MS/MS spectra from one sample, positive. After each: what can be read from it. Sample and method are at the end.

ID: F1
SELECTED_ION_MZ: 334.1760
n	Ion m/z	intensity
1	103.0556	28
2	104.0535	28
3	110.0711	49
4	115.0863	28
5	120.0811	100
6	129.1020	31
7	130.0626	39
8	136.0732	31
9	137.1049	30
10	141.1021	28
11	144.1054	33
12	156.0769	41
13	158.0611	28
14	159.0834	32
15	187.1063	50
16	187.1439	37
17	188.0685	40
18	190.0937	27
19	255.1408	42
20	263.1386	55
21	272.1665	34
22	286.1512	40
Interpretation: Tentative composition C17H24N3O4+. The call may need more than this one scan. It comes off at 2.7 min.

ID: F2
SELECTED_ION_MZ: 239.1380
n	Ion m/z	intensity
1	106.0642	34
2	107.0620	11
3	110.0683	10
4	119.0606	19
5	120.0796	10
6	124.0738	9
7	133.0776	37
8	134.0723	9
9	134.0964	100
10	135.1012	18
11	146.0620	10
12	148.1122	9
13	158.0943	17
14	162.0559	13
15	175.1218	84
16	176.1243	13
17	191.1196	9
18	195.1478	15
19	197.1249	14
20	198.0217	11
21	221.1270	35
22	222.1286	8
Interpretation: Tentative composition C12H19N2O3+. Estimated probability 0.57. It comes off at 2.7 min.
Peaks:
- 106.0642 C7H8N+
- 119.0606 C7H7N2+
- 120.0796 C8H10N+
- 134.0964 C9H12N+
- 148.1122 C10H14N+ (loss of C2H5NO3)
- 175.1218 C11H15N2+ (loss of CH2O2 + H2O)
- 195.1478 C11H19N2O+ (loss of CO2)
- 221.1270 C12H17N2O2+ (loss of H2O)

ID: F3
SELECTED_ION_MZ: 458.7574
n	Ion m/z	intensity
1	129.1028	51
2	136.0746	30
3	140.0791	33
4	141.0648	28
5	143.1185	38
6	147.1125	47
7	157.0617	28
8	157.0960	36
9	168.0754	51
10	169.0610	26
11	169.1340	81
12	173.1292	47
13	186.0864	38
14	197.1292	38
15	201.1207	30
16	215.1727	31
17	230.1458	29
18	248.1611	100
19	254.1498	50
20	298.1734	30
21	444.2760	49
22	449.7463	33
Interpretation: Low-mass fragments fit 169.1340 C9H17N2O+, 147.1125 C6H15N2O2+, 143.1185 C7H15N2O+, 141.0648 C6H9N2O2+, 129.1028 C6H13N2O+. It comes off at 2.8 min.

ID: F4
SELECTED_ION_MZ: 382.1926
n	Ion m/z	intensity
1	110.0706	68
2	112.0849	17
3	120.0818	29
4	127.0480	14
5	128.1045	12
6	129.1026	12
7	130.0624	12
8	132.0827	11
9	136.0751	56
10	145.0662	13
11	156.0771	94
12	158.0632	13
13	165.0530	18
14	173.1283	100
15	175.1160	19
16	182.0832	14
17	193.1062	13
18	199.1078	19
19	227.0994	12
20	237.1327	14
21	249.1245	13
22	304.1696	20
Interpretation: Low-mass fragments fit 129.1026 C6H13N2O+, 110.0706 C5H8N3+. Commonly read as 110.0706 (histidine immonium), though other structures fit. It comes off at 2.8 min.

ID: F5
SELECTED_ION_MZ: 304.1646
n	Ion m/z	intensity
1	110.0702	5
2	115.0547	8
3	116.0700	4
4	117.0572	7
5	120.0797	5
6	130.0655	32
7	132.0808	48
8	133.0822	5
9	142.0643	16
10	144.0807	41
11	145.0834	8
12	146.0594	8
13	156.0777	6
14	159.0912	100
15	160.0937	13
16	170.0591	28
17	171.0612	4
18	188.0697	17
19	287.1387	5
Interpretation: [M+H]+ of C16H21N3O3; probably tryptophylvaline, CC(C)C(NC(=O)C(N)Cc1c[nH]c2ccccc12)C(=O)O or a near isomer. Class: Carboxylic acids and derivatives. Estimated probability 0.71. It comes off at 2.8 min.
Peaks:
- 110.0702 C5H8N3+
- 115.0547 C9H7+
- 116.0700 C5H10NO2+
- 120.0797 C8H10N+
- 130.0655 C9H8N+
- 132.0808 C9H10N+
- 142.0643 C10H8N+
- 144.0807 C10H10N+
- 146.0594 C9H8NO+
- 159.0912 C10H11N2+
- 170.0591 C11H8NO+
- 188.0697 C11H10NO2+
- 287.1387 C16H19N2O3+ (loss of NH3)
Ranked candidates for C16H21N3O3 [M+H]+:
- tryptophylvaline, CC(C)C(NC(=O)C(N)Cc1c[nH]c2ccccc12)C(=O)O: 0.71
- something else: 0.29

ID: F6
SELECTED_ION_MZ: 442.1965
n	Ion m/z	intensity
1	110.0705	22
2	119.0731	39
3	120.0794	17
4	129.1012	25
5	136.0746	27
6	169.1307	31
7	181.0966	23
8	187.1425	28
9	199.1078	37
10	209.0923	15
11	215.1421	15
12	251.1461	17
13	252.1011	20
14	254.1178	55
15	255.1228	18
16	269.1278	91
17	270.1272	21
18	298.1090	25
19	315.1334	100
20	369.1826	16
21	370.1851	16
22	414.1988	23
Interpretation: Tentative composition C23H28N3O6+. This scan alone may not settle the call. Estimated probability 0.70. It comes off at 2.8 min.
Peaks:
- 110.0705 C5H8N3+
- 119.0731 C8H9N+•
- 129.1012 C6H13N2O+
- 136.0746 C8H10NO+
- 181.0966 C9H13N2O2+
- 199.1078 C9H15N2O3+
- 209.0923 C10H13N2O3+
- 215.1421 C15H19O+
- 252.1011 C16H14NO2+
- 254.1178 C16H16NO2+
- 269.1278 C16H17N2O2+
- 270.1272 C20H16N+
- 298.1090 C20H14N2O+•
- 315.1334 C17H19N2O4+

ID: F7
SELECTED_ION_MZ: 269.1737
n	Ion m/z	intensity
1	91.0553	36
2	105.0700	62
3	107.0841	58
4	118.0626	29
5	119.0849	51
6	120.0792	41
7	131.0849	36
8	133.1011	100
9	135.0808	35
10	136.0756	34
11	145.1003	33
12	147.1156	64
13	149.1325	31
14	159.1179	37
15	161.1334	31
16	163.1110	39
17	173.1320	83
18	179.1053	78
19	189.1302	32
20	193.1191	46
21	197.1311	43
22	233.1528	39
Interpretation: Losses from the precursor: 2 H2O to 233.1528. Low-mass fragments fit 149.1325 C11H17+, 135.0808 C9H11O+, 133.1011 C10H13+, 119.0849 C9H11+, 105.0700 C8H9+. It comes off at 2.8 min.

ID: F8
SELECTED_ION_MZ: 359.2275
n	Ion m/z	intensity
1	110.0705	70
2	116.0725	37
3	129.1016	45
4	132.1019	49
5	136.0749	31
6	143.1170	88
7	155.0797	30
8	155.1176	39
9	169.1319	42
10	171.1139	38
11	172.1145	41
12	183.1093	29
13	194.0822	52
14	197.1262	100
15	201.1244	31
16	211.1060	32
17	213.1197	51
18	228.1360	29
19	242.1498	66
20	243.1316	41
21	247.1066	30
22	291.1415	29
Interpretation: Tentative composition C16H31N4O5+. This scan alone may not settle the call. Estimated probability 0.52. It comes off at 2.8 min.
Peaks:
- 110.0705 C5H8N3+
- 129.1016 C6H13N2O+
- 132.1019 C6H14NO2+
- 136.0749 C8H10NO+
- 143.1170 C7H15N2O+
- 155.1176 C8H15N2O+
- 183.1093 C4H15N4O4+
- 194.0822 C13H10N2+•
- 211.1060 C10H15N2O3+
- 213.1197 C5H17N4O5+
- 242.1498 C11H20N3O3+

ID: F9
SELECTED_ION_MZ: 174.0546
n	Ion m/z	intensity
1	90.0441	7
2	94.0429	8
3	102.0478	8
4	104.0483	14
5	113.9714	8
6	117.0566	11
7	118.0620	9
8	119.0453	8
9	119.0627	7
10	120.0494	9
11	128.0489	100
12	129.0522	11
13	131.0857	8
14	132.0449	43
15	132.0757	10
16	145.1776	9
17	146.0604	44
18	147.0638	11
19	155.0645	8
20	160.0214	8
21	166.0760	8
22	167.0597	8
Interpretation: Composition C10H8NO2+; not identified further. This scan alone may not settle the call. Estimated probability 0.97. It comes off at 2.9 min.
Peaks:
- 104.0483 C7H6N+ (loss of C3H2O2)
- 117.0566 C8H7N+•
- 128.0489 C9H6N+ (loss of CH2O2)
- 132.0449 C8H6NO+ (loss of C2H2O)
- 146.0604 C9H8NO+ (loss of CO)
Ranked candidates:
- (2-oxo-2,3-dihydro-1H-indol-3-yl)acetic acid, O=C(O)CC1C(O)=Nc2ccccc21 as [M+H-H2O]+: 0.08
- 1-Nitroso-2-naphthol, O=Nc1c(O)ccc2ccccc12 as [M+H]+: 0.06
- 2-quinolinecarboxylic acid, O=C(O)c1ccc2ccccc2n1 as [M+H]+: 0.04
- something else: 0.82

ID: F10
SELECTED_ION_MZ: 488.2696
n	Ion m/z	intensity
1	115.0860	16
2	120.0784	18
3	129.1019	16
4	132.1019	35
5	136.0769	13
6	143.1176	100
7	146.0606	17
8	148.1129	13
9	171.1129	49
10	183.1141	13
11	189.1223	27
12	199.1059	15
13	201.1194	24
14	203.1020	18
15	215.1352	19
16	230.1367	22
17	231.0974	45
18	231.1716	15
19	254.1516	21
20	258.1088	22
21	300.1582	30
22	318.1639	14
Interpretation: Ion C21H38N5O8+, likely [M+H]+ of C21H37N5O8; structure open. This scan alone may not settle the call. Estimated probability 0.90. It comes off at 2.9 min.
Peaks:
- 115.0860 C5H11N2O+
- 129.1019 C6H13N2O+
- 132.1019 C6H14NO2+
- 143.1176 C7H15N2O+
- 146.0606 C9H8NO+
- 171.1129 C8H15N2O2+
- 189.1223 C8H17N2O3+
- 199.1059 C7H13N5O2+•
- 203.1020 C8H15N2O4+
- 231.0974 C9H15N2O5+
- 231.1716 C14H21N3+•
- 258.1088 C10H16N3O5+
- 300.1582 C18H22NO3+
- 318.1639 C13H24N3O6+

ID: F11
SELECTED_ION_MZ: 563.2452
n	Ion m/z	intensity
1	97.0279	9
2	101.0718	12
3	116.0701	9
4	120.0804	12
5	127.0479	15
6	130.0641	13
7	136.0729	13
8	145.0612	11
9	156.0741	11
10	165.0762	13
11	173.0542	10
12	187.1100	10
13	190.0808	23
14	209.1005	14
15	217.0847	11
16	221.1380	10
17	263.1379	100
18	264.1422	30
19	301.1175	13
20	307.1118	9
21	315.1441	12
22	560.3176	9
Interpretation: Low-mass fragments fit 130.0641 C9H8N+, 120.0804 C8H10N+, 116.0701 C5H10NO2+. It comes off at 2.9 min.

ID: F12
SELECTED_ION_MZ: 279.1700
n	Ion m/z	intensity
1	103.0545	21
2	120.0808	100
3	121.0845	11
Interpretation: Tentatively 2-[[(2S)-2-amino-3-phenylpropanoyl]amino]hexanoic acid, CCCCC(NC(=O)C(N)Cc1ccccc1)C(=O)O or a related isomer (C15H22N2O3, [M+H]+). Class: Carboxylic acids and derivatives. Estimated probability 0.52. It comes off at 3.0 min.
Peaks:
- 103.0545 C8H7+
- 120.0808 C8H10N+

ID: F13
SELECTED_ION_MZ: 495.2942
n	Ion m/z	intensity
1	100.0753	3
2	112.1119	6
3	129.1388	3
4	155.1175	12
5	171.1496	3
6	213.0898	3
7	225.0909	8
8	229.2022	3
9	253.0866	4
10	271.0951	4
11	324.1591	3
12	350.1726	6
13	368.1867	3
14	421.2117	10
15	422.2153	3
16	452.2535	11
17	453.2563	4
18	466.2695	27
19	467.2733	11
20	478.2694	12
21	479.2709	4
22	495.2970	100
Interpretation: Ion C28H39N4O4+, likely [M+H]+ of C28H38N4O4; structure open. Class: Macrolactams. Estimated probability 0.76. It comes off at 3.0 min.
Peaks:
- 100.0753 C5H10NO+
- 112.1119 C7H14N+
- 129.1388 C7H17N2+
- 155.1175 C8H15N2O+
- 171.1496 C9H19N2O+
- 213.0898 C14H13O2+
- 225.0909 C15H13O2+
- 229.2022 C11H25N4O+
- 253.0866 C16H13O3+
- 271.0951 C16H15O4+
- 324.1591 C20H22NO3+
- 368.1867 C22H26NO4+
- 421.2117 C25H29N2O4+ (loss of C3H10N2)
- 452.2535 C26H34N3O4+ (loss of C2H5N)
- 466.2695 C27H36N3O4+ (loss of CH3N)
- 478.2694 C28H36N3O4+ (loss of NH3)
- 495.2970 precursor
Ranked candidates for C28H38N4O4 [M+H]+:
- O=C1CC2NCCCNCCCCN(CCCN1)C(=O)CCc1ccc(O)c(c1)Oc1ccc2cc1 (in silico): 0.17
- something else: 0.83

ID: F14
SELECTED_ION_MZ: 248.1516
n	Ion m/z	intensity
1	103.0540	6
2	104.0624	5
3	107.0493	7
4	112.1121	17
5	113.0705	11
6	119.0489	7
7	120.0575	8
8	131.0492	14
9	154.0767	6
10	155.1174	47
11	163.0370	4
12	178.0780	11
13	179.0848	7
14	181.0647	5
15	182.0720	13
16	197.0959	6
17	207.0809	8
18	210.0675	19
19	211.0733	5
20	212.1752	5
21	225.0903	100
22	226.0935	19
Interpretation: Low-mass fragments fit 113.0705 C5H9N2O+, 112.1121 C7H14N+. It comes off at 3.0 min.

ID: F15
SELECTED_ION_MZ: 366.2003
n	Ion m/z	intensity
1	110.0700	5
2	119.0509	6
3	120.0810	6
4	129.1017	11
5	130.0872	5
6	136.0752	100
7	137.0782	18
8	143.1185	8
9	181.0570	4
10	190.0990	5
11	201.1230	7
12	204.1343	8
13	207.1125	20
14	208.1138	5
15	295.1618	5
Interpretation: Tentative composition C18H28N3O5+. Estimated probability 0.58. It comes off at 3.1 min.
Peaks:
- 110.0700 C5H8N3+
- 120.0810 C8H10N+
- 129.1017 C6H13N2O+
- 136.0752 C8H10NO+
- 143.1185 C7H15N2O+
- 201.1230 C9H17N2O3+
- 204.1343 C8H18N3O3+
- 207.1125 C11H15N2O2+
Ranked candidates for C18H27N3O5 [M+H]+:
- Tyr-Ala-Ile, CCC(C)C(NC(=O)C(C)NC(=O)C(N)Cc1ccc(O)cc1)C(=O)O: 0.14
- Tyr-Ala-Leu, CC(C)CC(NC(=O)C(C)NC(=O)C(N)Cc1ccc(O)cc1)C(=O)O: 0.07
- Tyr-Ile-Ala, CCC(C)C(NC(=O)C(N)Cc1ccc(O)cc1)C(=O)NC(C)C(=O)O: 0.04
- Ala-Tyr-Leu, CC(C)CC(NC(=O)C(Cc1ccc(O)cc1)NC(=O)C(C)N)C(=O)O: 0.03
- something else: 0.72

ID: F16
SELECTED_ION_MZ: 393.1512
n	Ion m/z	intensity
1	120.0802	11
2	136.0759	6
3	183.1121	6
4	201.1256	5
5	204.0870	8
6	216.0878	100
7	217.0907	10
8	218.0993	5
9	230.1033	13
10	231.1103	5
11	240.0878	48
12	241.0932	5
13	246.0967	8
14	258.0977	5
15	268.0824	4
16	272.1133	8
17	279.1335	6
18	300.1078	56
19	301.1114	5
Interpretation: Tentatively COC(=O)NC(C(=O)OC)C(O)Cc1c(C)nc2n(C)c3nc[nH]c3c(=O)n12 (C16H20N6O6, [M+H]+). Class: Carboxylic acids and derivatives. Estimated probability 0.63. It comes off at 3.1 min.
Peaks:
- 120.0802 C8H10N+
- 136.0759 C8H10NO+
- 183.1121 C9H15N2O2+
- 216.0878 C10H10N5O+
- 240.0878 C12H10N5O+
- 300.1078 C14H14N5O3+ (loss of C2H7NO3)
Ranked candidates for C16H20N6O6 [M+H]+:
- COC(=O)NC(C(=O)OC)C(O)Cc1c(C)nc2n(C)c3nc[nH]c3c(=O)n12: 0.63
- COC(=O)NC(CC(O)c1c(C)nc2n(C)c3nc[nH]c3c(=O)n12)C(=O)OC (in silico): 0.03
- something else: 0.34

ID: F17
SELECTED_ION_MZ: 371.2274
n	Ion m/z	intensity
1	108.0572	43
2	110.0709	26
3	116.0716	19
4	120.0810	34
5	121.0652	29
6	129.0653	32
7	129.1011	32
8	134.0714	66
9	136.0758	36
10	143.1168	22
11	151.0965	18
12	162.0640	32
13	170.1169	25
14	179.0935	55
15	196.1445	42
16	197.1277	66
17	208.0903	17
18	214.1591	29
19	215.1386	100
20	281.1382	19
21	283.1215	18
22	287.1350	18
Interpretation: Low-mass fragments fit 136.0758 C8H10NO+, 129.0653 C5H9N2O2+, 121.0652 C8H9O+, 120.0810 C8H10N+. Commonly read as 136.0758 (tyrosine immonium), 120.0810 (phenylalanine immonium), though other structures fit. It comes off at 3.1 min.

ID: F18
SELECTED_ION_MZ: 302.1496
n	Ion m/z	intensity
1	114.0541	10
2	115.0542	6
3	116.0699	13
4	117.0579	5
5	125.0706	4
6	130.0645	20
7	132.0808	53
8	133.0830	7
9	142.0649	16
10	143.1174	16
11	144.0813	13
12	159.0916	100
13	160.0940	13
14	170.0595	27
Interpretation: [M+H]+ of C16H19N3O3; probably trp-pro, NC(Cc1c[nH]c2ccccc12)C(=O)N1CCCC1C(=O)O or a near isomer. Class: Carboxylic acids and derivatives. Estimated probability 0.83. It comes off at 3.2 min.
Peaks:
- 114.0541 C5H8NO2+
- 115.0542 C9H7+
- 116.0699 C5H10NO2+
- 125.0706 C6H9N2O+
- 130.0645 C9H8N+
- 132.0808 C9H10N+
- 142.0649 C10H8N+
- 143.1174 C7H15N2O+
- 144.0813 C10H10N+
- 159.0916 C10H11N2+
- 170.0595 C11H8NO+
Ranked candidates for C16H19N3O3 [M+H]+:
- trp-pro, NC(Cc1c[nH]c2ccccc12)C(=O)N1CCCC1C(=O)O: 0.83
- something else: 0.17

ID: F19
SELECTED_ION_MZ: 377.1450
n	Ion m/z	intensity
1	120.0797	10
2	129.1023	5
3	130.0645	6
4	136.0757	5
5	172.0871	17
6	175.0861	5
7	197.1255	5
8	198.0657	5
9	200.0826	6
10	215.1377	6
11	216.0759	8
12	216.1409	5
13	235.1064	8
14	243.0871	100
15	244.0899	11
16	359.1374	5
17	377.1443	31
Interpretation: [M+H]+ of C17H20N4O6, probably Riboflavin, Cc1cc2nc3c(=O)[nH]c(=O)nc-3n(CC(O)C(O)C(O)CO)c2cc1C. Class: Pteridines and derivatives. Estimated probability 0.89. It comes off at 3.2 min.
Peaks:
- 120.0797 C8H10N+
- 129.1023 C6H13N2O+
- 130.0645 C9H8N+
- 136.0757 C8H10NO+
- 172.0871 C10H10N3+
- 175.0861 C10H11N2O+
- 198.0657 C11H8N3O+
- 216.0759 C11H10N3O2+
- 235.1064 C12H15N2O3+
- 377.1443 precursor
Ranked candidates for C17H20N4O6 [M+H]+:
- Riboflavin, Cc1cc2nc3c(=O)[nH]c(=O)nc-3n(CC(O)C(O)C(O)CO)c2cc1C: 0.89
- something else: 0.11

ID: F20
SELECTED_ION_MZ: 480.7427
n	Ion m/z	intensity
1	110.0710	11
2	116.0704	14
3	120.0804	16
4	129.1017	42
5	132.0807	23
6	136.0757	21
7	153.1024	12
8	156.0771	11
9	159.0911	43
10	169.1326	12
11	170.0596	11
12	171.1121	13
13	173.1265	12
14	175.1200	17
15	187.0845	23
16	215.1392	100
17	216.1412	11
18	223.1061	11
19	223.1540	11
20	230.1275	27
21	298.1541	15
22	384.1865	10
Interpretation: Low-mass fragments fit 159.0911 C10H11N2+, 153.1024 C8H13N2O+, 136.0757 C8H10NO+, 132.0807 C9H10N+, 120.0804 C8H10N+, 116.0704 C5H10NO2+. Commonly read as 159.0911 (tryptophan immonium), 136.0757 (tyrosine immonium), 120.0804 (phenylalanine immonium), though other structures fit. It comes off at 3.2 min.

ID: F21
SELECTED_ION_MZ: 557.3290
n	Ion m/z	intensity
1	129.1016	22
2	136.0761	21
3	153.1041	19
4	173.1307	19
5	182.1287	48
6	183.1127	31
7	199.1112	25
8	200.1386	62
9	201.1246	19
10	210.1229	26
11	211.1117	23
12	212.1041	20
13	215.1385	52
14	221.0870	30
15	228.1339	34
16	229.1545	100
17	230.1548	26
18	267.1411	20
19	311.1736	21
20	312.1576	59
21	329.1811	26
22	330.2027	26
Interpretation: Tentative composition C25H45N6O8+. Estimated probability 0.79. It comes off at 3.3 min.
Peaks:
- 129.1016 C6H13N2O+
- 136.0761 C8H10NO+
- 182.1287 C9H16N3O+
- 183.1127 C9H15N2O2+
- 199.1112 C14H15O+
- 200.1386 C9H18N3O2+
- 201.1246 C12H15N3+•
- 210.1229 C10H16N3O2+
- 211.1117 C15H15O+
- 215.1385 C10H19N2O3+
- 221.0870 C6H13N4O5+
- 228.1339 C10H18N3O3+
- 229.1545 C11H21N2O3+
- 230.1548 C15H20NO+
- 267.1411 C7H19N6O5+
- 311.1736 C16H25NO5+•
- 312.1576 C16H24O6+•
- 329.1811 C14H25N4O5+
- 330.2027 C15H28N3O5+

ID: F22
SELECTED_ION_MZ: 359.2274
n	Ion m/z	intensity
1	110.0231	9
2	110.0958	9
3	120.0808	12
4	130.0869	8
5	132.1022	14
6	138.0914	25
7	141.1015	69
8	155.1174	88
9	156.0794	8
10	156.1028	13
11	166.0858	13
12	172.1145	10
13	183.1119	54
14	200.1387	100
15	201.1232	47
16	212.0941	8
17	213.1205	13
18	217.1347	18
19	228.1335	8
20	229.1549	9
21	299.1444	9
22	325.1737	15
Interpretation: Tentatively Asn-Ile-Leu, CCC(C)C(NC(=O)C(N)CC(N)=O)C(=O)NC(CC(C)C)C(=O)O or a related isomer (C16H30N4O5, [M+H]+). Class: Polypeptides. Estimated probability 0.51. It comes off at 3.3 min.
Peaks:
- 110.0231 C5H4NO2+
- 110.0958 C7H12N+
- 120.0808 C8H10N+
- 130.0869 C6H12NO2+
- 132.1022 C6H14NO2+
- 138.0914 C8H12NO+
- 141.1015 C7H13N2O+
- 155.1174 C8H15N2O+
- 166.0858 C9H12NO2+
- 183.1119 C9H15N2O2+
- 200.1387 C9H18N3O2+
- 201.1232 C9H17N2O3+
- 228.1335 C10H18N3O3+
- 229.1549 C11H21N2O3+

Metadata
The study covers: Homo sapiens, Rattus norvegicus
Acquired on: maXis
Preparation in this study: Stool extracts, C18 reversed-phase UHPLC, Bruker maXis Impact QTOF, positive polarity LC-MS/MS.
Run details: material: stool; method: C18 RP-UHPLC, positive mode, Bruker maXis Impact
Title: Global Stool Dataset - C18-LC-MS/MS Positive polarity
Keywords: Stool
